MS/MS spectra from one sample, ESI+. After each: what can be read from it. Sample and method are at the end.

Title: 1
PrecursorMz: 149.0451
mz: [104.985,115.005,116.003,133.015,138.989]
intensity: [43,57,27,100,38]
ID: Tentative composition C6H13S2+. Some main peaks are unassigned, so the spectrum may be mixed. Eluted at 3.1 min.

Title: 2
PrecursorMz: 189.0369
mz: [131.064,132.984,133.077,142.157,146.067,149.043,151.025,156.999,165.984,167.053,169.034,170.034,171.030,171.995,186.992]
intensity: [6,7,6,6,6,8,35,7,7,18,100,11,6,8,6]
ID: Ion formula C5H10NaO6+; adduct and structure open. This ion alone may not settle the call. Some main peaks are unassigned, so the spectrum may be mixed. Eluted at 3.1 min.

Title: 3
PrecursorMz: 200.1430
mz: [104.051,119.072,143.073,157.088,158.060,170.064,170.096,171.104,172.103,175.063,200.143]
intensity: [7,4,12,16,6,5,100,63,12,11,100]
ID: Tentative composition C14H18N+. This spectrum alone may not be enough to confirm it. Eluted at 3.4 min.
Fragment ions: 200.143 C14H18N+ (precursor) | 171.104 C12H13N+• | 170.096 C12H12N+ (loss of C2H6) | 143.073 C10H9N+•

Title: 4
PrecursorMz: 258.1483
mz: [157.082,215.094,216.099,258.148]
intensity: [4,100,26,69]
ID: Tentative composition C16H20NO2+. This scan alone may not settle the call. Eluted at 4.0 min.
Fragment ions: 258.148 C16H20NO2+ (precursor) | 215.094 C13H13NO2+•

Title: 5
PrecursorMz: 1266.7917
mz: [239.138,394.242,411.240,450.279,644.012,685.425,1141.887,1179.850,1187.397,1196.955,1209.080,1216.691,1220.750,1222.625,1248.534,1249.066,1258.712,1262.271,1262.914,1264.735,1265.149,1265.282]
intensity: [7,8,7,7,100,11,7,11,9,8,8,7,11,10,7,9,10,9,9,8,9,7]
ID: Precursor loses C2H6O to 1220.750. No formula scored well. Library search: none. Eluted at 4.2 min.

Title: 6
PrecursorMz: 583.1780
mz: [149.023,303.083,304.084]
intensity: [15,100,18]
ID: Ion formula C28H32NaO12+; adduct and structure open. Eluted at 4.7 min.

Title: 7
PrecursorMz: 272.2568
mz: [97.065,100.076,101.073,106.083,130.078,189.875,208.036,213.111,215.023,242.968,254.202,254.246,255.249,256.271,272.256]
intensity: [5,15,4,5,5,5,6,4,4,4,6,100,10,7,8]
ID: Precursor loses H2O to 254.246. No formula scored well. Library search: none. Eluted at 5.0 min.

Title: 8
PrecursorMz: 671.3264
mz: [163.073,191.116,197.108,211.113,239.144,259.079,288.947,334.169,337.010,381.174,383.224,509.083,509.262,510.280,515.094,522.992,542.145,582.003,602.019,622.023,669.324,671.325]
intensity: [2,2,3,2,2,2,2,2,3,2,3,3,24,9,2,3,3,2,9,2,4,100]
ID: Tentative composition C31H52NaO14+. This scan alone may not settle the call. Eluted at 5.1 min.

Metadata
Organism listed for the study: Coral
Instrument: Q Exactive
Study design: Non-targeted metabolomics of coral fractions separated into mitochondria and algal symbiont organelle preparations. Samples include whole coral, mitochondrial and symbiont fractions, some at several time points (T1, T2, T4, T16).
Study: Coral Organelles
Keywords: Coral, non-targted metabolomics
MassIVE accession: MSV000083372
